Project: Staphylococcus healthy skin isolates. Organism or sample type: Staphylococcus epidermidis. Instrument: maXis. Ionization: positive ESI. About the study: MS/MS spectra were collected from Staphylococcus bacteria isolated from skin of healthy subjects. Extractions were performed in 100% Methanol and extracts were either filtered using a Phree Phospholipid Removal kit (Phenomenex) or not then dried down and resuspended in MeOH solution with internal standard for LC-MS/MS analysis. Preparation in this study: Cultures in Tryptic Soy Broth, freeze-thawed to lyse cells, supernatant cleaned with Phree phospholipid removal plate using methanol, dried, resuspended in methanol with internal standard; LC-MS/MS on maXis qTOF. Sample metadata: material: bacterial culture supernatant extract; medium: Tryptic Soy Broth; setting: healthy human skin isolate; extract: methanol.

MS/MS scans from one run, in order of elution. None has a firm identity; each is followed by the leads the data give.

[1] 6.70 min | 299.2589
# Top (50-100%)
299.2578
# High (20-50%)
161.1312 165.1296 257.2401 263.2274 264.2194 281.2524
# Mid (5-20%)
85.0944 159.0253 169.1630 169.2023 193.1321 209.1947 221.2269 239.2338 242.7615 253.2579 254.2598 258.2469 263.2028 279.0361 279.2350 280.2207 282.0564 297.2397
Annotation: Ion formula probably C18H35O3+. This scan alone may not settle the call.

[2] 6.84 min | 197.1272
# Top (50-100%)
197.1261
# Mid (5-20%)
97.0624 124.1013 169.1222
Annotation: Ion formula probably C10H17N2O2+. This scan alone may not settle the call.

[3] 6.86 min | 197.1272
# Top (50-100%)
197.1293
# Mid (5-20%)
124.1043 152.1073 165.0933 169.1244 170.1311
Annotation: Ion formula probably C10H17N2O2+. This scan alone may not settle the call.

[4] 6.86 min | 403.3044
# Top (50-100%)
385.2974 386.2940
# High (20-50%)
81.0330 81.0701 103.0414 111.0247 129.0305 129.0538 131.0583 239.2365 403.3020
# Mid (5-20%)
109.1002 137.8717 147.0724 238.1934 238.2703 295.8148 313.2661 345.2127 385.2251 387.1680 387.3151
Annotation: Ion formula probably C22H43O6+. This scan alone may not settle the call. Much of the strong signal is not assigned to this ion.

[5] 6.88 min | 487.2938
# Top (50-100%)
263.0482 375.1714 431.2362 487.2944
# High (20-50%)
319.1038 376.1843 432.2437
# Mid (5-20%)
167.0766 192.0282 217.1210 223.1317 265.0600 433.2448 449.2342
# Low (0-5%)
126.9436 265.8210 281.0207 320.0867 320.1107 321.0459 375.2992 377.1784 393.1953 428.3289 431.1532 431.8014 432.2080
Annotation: Tentatively CC(C)(C)c1cc2c(c(C(C)(C)C)c1)OP(=O)(O)Oc1c(cc(C(C)(C)C)cc1C(C)(C)C)C2 (C29H43O4P, [M+H]+). Class: Organic phosphoric acids and derivatives. Estimated probability 0.53.
Structure candidates for C29H43O4P [M+H]+, most likely first: 0.53 CC(C)(C)c1cc2c(c(C(C)(C)C)c1)OP(=O)(O)Oc1c(cc(C(C)(C)C)cc1C(C)(C)C)C2 | 0.03 COP1(=O)Oc2c(cc(C(C)(C)C)cc2C(C)(C)C)-c2cc(C(C)(C)C)cc(C(C)(C)C)c2O1 | 0.03 CC(C)(C)c1cc(C(C)(C)C)c2cc1Cc1cc(c(C(C)(C)C)cc1C(C)(C)C)OP(=O)(O)O2 | 0.41 other
Assigned peaks: 265.0600 C13H14O4P+ | 375.1714 C21H28O4P+ | 431.2362 C25H36O4P+ | 433.2448 C25H38O4P+ | 487.2944 C29H44O4P+ (precursor)

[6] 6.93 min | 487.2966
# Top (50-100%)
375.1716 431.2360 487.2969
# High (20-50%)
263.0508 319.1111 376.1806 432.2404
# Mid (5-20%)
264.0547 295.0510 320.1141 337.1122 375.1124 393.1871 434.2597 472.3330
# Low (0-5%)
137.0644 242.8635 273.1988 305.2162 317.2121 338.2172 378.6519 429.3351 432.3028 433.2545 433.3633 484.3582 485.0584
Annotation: Tentatively CC(C)(C)c1cc2c(c(C(C)(C)C)c1)OP(=O)(O)Oc1c(cc(C(C)(C)C)cc1C(C)(C)C)C2 (C29H43O4P, [M+H]+). Class: Organic phosphoric acids and derivatives. Estimated probability 0.54.
Structure candidates for C29H43O4P [M+H]+, most likely first: 0.54 CC(C)(C)c1cc2c(c(C(C)(C)C)c1)OP(=O)(O)Oc1c(cc(C(C)(C)C)cc1C(C)(C)C)C2 | 0.03 COP1(=O)Oc2c(cc(C(C)(C)C)cc2C(C)(C)C)-c2cc(C(C)(C)C)cc(C(C)(C)C)c2O1 | 0.03 CC(C)(C)c1cc(C(C)(C)C)c2cc1Cc1cc(c(C(C)(C)C)cc1C(C)(C)C)OP(=O)(O)O2 | 0.40 other
Assigned peaks: 319.1111 C17H20O4P+ | 375.1716 C21H28O4P+ | 431.2360 C25H36O4P+ | 433.2545 C25H38O4P+ | 487.2969 C29H44O4P+ (precursor)

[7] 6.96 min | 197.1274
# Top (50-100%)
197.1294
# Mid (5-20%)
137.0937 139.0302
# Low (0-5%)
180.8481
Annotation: Ion formula probably C10H17N2O2+. This scan alone may not settle the call.

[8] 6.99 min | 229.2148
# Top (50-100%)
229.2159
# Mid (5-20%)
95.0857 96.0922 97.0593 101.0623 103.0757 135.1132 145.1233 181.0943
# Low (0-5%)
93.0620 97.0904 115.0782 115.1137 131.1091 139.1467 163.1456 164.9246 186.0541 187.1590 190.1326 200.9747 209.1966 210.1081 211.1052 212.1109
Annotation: Ion formula probably C14H29O2+.

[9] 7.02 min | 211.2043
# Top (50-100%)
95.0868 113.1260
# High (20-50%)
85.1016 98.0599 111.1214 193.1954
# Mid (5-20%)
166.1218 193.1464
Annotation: Ion formula probably C14H27O+. Estimated probability 0.72.
Structure candidates for C14H26O [M+H]+, most likely first: 0.12 5-(2-bicyclo[2.2.1]heptanyl)-2,4-dimethylpentan-1-ol, CC(CO)CC(C)CC1CC2CCC1C2 | 0.04 C1CCCCCC2COCC2CCCC1 | 0.03 CC(C)(O)C1CCC2(C)CCCCC2C1 | 0.81 other
Assigned peaks: 85.1016 C6H13+ | 95.0868 C7H11+ | 193.1954 C14H25+

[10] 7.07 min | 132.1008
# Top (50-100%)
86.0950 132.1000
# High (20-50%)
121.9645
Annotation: Ion C6H14NO2+, likely [M+H]+ of C6H13NO2; structure open. This scan alone may not settle the call. Estimated probability 0.85.
Structure candidates for C6H13NO2 [M+H]+, most likely first: 0.28 Isoleucine, CCC(C)C(N)C(=O)O | 0.04 Leucine, CC(C)CC(N)C(=O)O | 0.68 other
Assigned peaks: 86.0950 C5H12N+ | 132.1000 C6H14NO2+ (precursor)

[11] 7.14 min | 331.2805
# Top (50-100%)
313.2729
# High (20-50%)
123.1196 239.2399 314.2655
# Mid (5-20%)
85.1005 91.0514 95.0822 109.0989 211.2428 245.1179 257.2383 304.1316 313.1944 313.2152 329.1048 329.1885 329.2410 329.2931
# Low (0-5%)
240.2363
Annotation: A weak lead: MG 16:0, C19H38O4, [M+H]+. Much of the strong signal is not assigned to this ion.

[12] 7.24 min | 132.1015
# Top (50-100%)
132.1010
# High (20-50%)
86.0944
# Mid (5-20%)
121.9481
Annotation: Ion formula probably C6H14NO2+. This scan alone may not settle the call.

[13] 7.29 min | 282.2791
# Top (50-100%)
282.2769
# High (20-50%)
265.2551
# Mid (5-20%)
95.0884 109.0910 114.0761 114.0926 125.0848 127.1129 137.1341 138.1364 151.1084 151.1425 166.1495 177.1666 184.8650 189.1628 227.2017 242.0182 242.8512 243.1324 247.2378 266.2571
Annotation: Ion formula probably C18H36NO+.

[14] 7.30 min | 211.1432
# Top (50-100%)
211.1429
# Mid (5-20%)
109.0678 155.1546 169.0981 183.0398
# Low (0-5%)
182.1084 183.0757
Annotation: Ion formula probably C11H19N2O2+. This scan alone may not settle the call.

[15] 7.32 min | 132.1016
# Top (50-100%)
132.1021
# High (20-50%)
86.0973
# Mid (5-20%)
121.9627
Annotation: [M+H]+ of C6H13NO2; a weak lead is Leucine, CC(C)CC(N)C(=O)O or something close to it. Class: Carboxylic acids and derivatives. This scan alone may not settle the call. Estimated probability 0.53.
Structure candidates for C6H13NO2 [M+H]+, most likely first: 0.53 Leucine, CC(C)CC(N)C(=O)O | 0.06 Isoleucine, CCC(C)C(N)C(=O)O | 0.41 other
Assigned peaks: 86.0973 C5H12N+ | 132.1021 C6H14NO2+ (precursor)

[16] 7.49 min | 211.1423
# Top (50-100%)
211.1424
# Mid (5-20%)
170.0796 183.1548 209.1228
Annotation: Ion formula probably C11H19N2O2+. This scan alone may not settle the call.

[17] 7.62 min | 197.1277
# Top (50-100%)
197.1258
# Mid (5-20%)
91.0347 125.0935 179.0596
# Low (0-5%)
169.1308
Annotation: Ion formula probably C10H17N2O2+. This scan alone may not settle the call.

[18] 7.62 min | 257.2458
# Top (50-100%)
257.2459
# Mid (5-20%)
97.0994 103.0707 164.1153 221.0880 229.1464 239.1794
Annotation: Ion C16H33O2+, likely [M+H]+ of C16H32O2; structure open.

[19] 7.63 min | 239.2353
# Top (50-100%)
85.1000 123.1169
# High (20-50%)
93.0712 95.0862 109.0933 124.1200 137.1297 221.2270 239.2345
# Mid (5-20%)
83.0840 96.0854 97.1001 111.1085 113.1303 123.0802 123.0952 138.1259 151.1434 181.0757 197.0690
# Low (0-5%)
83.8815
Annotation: Ion formula probably C16H31O+. Estimated probability 0.88.
Assigned peaks: 83.0840 C6H11+ | 85.1000 C6H13+ | 93.0712 C7H9+ | 95.0862 C7H11+ | 97.1001 C7H13+ | 123.1169 C9H15+ | 221.2270 C16H29+ | 239.2345 C16H31O+ (precursor)
